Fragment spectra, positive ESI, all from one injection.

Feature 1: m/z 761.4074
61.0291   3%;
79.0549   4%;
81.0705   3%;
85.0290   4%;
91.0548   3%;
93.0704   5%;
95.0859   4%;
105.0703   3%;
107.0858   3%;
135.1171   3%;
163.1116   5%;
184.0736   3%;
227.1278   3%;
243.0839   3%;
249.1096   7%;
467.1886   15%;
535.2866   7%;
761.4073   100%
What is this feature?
Fragments with one fitting formula: 163.1116 C11H15O+, 135.1171 C10H15+, 107.0858 C8H11+, 105.0703 C8H9+, 95.0859 C7H11+, 93.0704 C7H9+, 91.0548 C7H7+, 85.0290 C4H5O2+. CE 27.5.

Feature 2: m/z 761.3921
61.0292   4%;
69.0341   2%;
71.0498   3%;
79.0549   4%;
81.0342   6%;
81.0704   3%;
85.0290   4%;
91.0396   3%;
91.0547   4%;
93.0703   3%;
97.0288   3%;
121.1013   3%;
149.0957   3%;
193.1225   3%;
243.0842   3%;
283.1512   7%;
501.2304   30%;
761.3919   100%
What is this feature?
Ion C35H62NaO16+, likely [M+Na]+ of C35H62O16; structure open. CE 27.5.
Peak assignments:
  761.3919 C35H62NaO16+ (precursor)
  501.2304 C22H38NaO11+
  283.1512 C13H24NaO5+
  243.0842 C9H16NaO6+
  193.1225 C12H17O2+
  149.0957 C10H13O+
  121.1013 C9H13+
  97.0288 C5H5O2+
  93.0703 C7H9+
  91.0547 C7H7+
  91.0396 C3H7O3+
  85.0290 C4H5O2+
  81.0704 C6H9+
  81.0342 C5H5O+
  79.0549 C6H7+
  71.0498 C4H7O+
  69.0341 C4H5O+
  61.0292 C2H5O2+

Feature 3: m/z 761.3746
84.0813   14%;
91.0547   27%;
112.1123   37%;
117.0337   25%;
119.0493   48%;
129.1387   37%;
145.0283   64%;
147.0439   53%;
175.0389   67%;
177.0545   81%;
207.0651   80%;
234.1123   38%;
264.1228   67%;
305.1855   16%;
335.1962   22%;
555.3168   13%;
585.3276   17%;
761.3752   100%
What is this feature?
Fragments with one fitting formula: 129.1387 C7H17N2+, 112.1123 C7H14N+, 91.0547 C7H7+, 84.0813 C5H10N+. CE 27.5.

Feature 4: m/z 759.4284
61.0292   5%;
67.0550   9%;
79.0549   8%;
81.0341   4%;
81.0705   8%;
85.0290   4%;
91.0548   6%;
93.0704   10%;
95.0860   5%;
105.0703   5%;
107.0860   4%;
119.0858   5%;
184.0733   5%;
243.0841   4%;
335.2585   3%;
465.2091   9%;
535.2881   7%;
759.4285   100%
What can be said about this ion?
Fragments with one fitting formula: 119.0858 C9H11+, 107.0860 C8H11+, 105.0703 C8H9+, 95.0860 C7H11+, 93.0704 C7H9+, 91.0548 C7H7+. CE 27.5.

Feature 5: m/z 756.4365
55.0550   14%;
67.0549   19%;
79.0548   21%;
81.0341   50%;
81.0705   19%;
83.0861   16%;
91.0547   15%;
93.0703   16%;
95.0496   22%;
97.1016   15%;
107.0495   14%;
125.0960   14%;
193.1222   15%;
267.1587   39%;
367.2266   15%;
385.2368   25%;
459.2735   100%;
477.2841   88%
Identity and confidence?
Fragments with one fitting formula: 125.0960 C8H13O+, 107.0495 C7H7O+, 97.1016 C7H13+, 95.0496 C6H7O+, 93.0703 C7H9+, 91.0547 C7H7+. CE 27.5.

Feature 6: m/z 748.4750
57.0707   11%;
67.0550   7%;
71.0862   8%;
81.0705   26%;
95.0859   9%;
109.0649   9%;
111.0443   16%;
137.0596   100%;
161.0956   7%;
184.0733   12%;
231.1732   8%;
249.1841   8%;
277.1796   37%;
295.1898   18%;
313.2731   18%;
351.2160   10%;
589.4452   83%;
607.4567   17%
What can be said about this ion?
Best ion formula, uncertain: C38H71NO11P+. CE 27.5.
Peak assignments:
  607.4567 C36H63O7+ (loss of C2H8NO4P)
  589.4452 C36H61O6+ (loss of C2H10NO5P)
  351.2160 C20H31O5+
  313.2731 C19H37O3+
  295.1898 C17H27O4+
  277.1796 C17H25O3+
  249.1841 C16H25O2+
  184.0733 C5H15NO4P+
  161.0956 C11H13O+
  137.0596 C8H9O2+
  111.0443 C6H7O2+
  109.0649 C7H9O+
  95.0859 C7H11+
  81.0705 C6H9+
  71.0862 C5H11+
  67.0550 C5H7+
  57.0707 C4H9+

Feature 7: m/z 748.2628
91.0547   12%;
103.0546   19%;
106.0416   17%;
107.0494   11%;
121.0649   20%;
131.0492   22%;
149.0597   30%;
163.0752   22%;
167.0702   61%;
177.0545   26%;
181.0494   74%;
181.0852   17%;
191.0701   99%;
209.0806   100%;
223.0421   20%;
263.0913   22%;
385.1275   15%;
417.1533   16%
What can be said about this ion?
Fragments with one fitting formula: 121.0649 C8H9O+, 107.0494 C7H7O+, 103.0546 C8H7+, 91.0547 C7H7+. Ranked ion formulas (unconfirmed): C36H46NO14S+ 0.26; C32H46NO19+ 0.24. CE 27.5.

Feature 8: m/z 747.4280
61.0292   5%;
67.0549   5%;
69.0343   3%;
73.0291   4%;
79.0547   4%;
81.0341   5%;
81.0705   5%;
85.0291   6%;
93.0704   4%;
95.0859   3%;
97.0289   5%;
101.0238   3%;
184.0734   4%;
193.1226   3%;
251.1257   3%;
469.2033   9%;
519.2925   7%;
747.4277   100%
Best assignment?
Fragments with one fitting formula: 101.0238 C4H5O3+, 97.0289 C5H5O2+, 95.0859 C7H11+, 93.0704 C7H9+, 79.0547 C6H7+. CE 27.5.

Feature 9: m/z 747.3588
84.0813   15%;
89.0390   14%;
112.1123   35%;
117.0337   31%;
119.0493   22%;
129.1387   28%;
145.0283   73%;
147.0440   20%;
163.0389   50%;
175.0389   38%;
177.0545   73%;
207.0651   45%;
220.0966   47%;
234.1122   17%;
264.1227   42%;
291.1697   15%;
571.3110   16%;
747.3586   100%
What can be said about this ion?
Best ion formula, uncertain: C40H51N4O10+. CE 27.5.
Peak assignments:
  747.3586 C40H51N4O10+ (precursor)
  571.3110 C30H43N4O7+ (loss of C10H8O3)
  291.1697 C16H23N2O3+
  264.1227 C14H18NO4+
  234.1122 C13H16NO3+
  220.0966 C12H14NO3+
  207.0651 C11H11O4+
  177.0545 C10H9O3+
  175.0389 C10H7O3+
  163.0389 C9H7O3+
  147.0440 C9H7O2+
  145.0283 C9H5O2+
  129.1387 C7H17N2+
  119.0493 C8H7O+
  117.0337 C8H5O+
  112.1123 C7H14N+
  89.0390 C7H5+
  84.0813 C5H10N+

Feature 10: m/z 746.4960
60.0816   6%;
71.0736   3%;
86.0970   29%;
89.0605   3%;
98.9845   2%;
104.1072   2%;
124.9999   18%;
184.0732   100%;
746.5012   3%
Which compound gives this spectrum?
Ranked ion formulas (unconfirmed): C39H73NO10P+ 0.69; C44H69NNaO7+ 0.19. The first would be C39H72NO10P as [M+H]+. Under C39H73NO10P+: peaks explained: 184.0732 C5H15NO4P+, 124.9999 C2H6O4P+, 86.0970 C5H12N+, 60.0816 C3H10N+. CE 27.5.

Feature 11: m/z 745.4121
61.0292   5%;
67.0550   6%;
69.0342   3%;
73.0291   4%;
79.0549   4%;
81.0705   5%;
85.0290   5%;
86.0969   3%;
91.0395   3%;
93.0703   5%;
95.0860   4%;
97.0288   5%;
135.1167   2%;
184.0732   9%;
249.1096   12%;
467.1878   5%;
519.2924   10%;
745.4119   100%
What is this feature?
Fragments with one fitting formula: 135.1167 C10H15+, 97.0288 C5H5O2+, 95.0860 C7H11+, 93.0703 C7H9+, 91.0395 C3H7O3+, 86.0969 C5H12N+, 85.0290 C4H5O2+. CE 27.5.

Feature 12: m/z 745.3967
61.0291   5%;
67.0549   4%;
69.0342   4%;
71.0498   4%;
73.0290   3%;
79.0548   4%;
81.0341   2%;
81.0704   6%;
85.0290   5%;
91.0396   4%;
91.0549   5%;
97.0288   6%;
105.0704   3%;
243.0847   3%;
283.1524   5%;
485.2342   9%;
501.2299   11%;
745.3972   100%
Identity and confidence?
Fragments with one fitting formula: 105.0704 C8H9+, 97.0288 C5H5O2+, 85.0290 C4H5O2+, 81.0704 C6H9+. CE 27.5.

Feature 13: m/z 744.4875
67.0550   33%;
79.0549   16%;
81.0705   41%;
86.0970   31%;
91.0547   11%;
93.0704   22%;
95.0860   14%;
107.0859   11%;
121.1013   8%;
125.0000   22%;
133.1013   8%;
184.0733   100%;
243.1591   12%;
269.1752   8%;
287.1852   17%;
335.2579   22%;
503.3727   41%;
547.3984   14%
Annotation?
Fragments with one fitting formula: 133.1013 C10H13+, 121.1013 C9H13+, 107.0859 C8H11+, 95.0860 C7H11+, 93.0704 C7H9+, 91.0547 C7H7+. CE 27.5.

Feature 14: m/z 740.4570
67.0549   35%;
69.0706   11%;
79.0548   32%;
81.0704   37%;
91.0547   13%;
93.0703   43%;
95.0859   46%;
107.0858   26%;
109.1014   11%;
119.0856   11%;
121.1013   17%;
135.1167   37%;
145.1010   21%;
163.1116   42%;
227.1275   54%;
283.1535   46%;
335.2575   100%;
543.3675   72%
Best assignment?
Best ion formula, uncertain: C39H66NO12+. CE 27.5.
Peak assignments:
  543.3675 C33H51O6+ (loss of C6H15NO6)
  335.2575 C21H35O3+
  283.1535 C15H23O5+
  227.1275 C12H19O4+
  163.1116 C11H15O+
  145.1010 C11H13+
  135.1167 C10H15+
  121.1013 C9H13+
  119.0856 C9H11+
  109.1014 C8H13+
  107.0858 C8H11+
  95.0859 C7H11+
  93.0703 C7H9+
  91.0547 C7H7+
  81.0704 C6H9+
  79.0548 C6H7+
  69.0706 C5H9+
  67.0549 C5H7+

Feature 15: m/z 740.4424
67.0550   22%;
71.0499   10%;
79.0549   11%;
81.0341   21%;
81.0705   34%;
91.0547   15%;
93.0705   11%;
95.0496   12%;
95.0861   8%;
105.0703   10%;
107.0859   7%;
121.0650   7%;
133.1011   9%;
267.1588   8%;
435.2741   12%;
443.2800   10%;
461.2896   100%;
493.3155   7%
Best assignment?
Fragments with one fitting formula: 133.1011 C10H13+, 121.0650 C8H9O+, 107.0859 C8H11+, 105.0703 C8H9+, 95.0861 C7H11+, 95.0496 C6H7O+, 91.0547 C7H7+. CE 27.5.

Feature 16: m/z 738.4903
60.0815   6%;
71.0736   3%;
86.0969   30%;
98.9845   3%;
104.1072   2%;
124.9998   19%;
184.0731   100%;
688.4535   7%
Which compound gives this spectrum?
Fragments with one fitting formula: 86.0969 C5H12N+. Ranked ion formulas (unconfirmed): C37H73NO11P+ 0.47. CE 27.5.

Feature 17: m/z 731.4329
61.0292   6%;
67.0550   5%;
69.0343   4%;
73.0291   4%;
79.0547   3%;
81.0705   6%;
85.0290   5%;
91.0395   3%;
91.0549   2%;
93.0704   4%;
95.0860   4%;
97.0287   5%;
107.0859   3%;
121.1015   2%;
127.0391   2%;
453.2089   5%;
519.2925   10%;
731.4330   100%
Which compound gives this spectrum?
Ion C39H64NaO11+, likely [M+Na]+ of C39H64O11; structure open. CE 27.5.
Peak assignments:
  731.4330 C39H64NaO11+ (precursor)
  519.2925 C27H44NaO8+
  453.2089 C21H34NaO9+
  127.0391 C6H7O3+
  121.1015 C9H13+
  107.0859 C8H11+
  97.0287 C5H5O2+
  95.0860 C7H11+
  93.0704 C7H9+
  91.0549 C7H7+
  91.0395 C3H7O3+
  85.0290 C4H5O2+
  81.0705 C6H9+
  79.0547 C6H7+
  73.0291 C3H5O2+
  69.0343 C4H5O+
  67.0550 C5H7+
  61.0292 C2H5O2+

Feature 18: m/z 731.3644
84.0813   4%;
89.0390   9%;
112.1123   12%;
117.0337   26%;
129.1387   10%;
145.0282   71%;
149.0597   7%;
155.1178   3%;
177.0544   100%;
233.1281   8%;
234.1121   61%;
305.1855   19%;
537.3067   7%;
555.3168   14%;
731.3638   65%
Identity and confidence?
Fragments with one fitting formula: 129.1387 C7H17N2+, 112.1123 C7H14N+, 89.0390 C7H5+. Ranked ion formulas (unconfirmed): C40H51N4O9+ 0.12. CE 27.5.

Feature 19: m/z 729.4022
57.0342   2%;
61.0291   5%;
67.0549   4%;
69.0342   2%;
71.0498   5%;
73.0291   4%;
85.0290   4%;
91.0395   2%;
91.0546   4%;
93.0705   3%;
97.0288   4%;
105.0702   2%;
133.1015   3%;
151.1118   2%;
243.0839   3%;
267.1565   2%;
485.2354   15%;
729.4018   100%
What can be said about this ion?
Ion C35H62NaO14+, likely [M+Na]+ of C35H62O14; structure open. CE 27.5.
Peak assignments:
  729.4018 C35H62NaO14+ (precursor)
  485.2354 C22H38NaO10+
  267.1565 C13H24NaO4+
  243.0839 C9H16NaO6+
  151.1118 C10H15O+
  133.1015 C10H13+
  105.0702 C8H9+
  97.0288 C5H5O2+
  93.0705 C7H9+
  91.0546 C7H7+
  91.0395 C3H7O3+
  85.0290 C4H5O2+
  73.0291 C3H5O2+
  71.0498 C4H7O+
  69.0342 C4H5O+
  67.0549 C5H7+
  61.0291 C2H5O2+
  57.0342 C3H5O+

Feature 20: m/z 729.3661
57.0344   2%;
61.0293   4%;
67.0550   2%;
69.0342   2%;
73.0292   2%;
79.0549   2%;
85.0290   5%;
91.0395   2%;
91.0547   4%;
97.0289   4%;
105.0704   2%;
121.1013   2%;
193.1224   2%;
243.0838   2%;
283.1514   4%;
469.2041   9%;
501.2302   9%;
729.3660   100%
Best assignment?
Fragments with one fitting formula: 121.1013 C9H13+, 105.0704 C8H9+, 97.0289 C5H5O2+, 91.0547 C7H7+, 91.0395 C3H7O3+, 85.0290 C4H5O2+. Ranked ion formulas (unconfirmed): C34H58NaO15+ 0.10. CE 27.5.

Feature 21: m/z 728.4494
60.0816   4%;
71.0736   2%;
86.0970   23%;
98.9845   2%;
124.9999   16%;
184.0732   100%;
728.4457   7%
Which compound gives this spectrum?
A weak lead: PS 32:4, C38H66NO10P, [M+H]+. CE 27.5.
Peak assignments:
  728.4457 C38H67NO10P+ (precursor)
  184.0732 C5H15NO4P+
  124.9999 C2H6O4P+
  86.0970 C5H12N+
  60.0816 C3H10N+

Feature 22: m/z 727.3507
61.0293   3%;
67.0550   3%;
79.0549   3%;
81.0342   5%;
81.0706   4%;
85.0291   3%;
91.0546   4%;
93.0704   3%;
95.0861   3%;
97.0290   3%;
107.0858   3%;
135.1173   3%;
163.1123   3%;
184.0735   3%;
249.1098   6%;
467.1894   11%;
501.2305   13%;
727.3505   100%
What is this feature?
Fragments with one fitting formula: 163.1123 C11H15O+, 135.1173 C10H15+, 107.0858 C8H11+, 93.0704 C7H9+, 91.0546 C7H7+. CE 27.5.

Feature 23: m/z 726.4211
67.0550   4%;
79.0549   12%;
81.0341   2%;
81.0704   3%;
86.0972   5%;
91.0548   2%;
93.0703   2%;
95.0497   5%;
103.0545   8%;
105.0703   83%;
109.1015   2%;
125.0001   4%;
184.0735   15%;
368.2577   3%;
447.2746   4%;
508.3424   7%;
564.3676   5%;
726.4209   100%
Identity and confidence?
Fragments with one fitting formula: 105.0703 C8H9+, 103.0545 C8H7+, 95.0497 C6H7O+. CE 27.5.

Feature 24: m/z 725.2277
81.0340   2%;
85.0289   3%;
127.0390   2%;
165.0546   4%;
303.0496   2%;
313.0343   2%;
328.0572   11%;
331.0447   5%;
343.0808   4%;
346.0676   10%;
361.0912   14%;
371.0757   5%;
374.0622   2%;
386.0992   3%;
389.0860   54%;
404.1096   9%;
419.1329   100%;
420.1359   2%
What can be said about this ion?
Tentatively Natsudaidain 3-(4-O-3-hydroxy-3-methylglutaroylglucoside), COc1ccc(-c2oc3c(OC)c(OC)c(OC)c(OC)c3c(=O)c2OC2OC(CO)C(OC(=O)CC(C)(O)CC(=O)O)C(O)C2O)cc1OC or a related isomer (C33H40O18, [M+H]+). Likely class: Flavonoids. CE 27.5.
Chance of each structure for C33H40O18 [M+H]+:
  Natsudaidain 3-(4-O-3-hydroxy-3-methylglutaroylglucoside), COc1ccc(-c2oc3c(OC)c(OC)c(OC)c(OC)c3c(=O)c2OC2OC(CO)C(OC(=O)CC(C)(O)CC(=O)O)C(O)C2O)cc1OC, p=43%
  COc1ccc(-c2oc3c(OC)c(OC)c(OC)c(OC)c3c(=O)c2OC2OC(COC(=O)CC(C)(O)CC(=O)O)C(O)C(O)C2O)cc1OC, p=36%
  other, p=21%
Peak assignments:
  419.1329 C21H23O9+
  389.0860 C19H17O9+
  371.0757 C19H15O8+
  361.0912 C18H17O8+
  343.0808 C18H15O7+
  331.0447 C16H11O8+
  328.0572 C17H12O7+•

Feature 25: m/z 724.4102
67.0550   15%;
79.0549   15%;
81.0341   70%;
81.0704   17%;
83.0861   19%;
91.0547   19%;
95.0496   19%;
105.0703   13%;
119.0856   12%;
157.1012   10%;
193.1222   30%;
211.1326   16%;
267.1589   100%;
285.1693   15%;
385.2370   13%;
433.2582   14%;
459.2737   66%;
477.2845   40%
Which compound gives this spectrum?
Fragments with one fitting formula: 157.1012 C12H13+, 119.0856 C9H11+, 105.0703 C8H9+, 95.0496 C6H7O+, 91.0547 C7H7+, 83.0861 C6H11+, 81.0704 C6H9+. Ranked ion formulas (unconfirmed): C38H64NO8P2+ 0.14. CE 27.5.
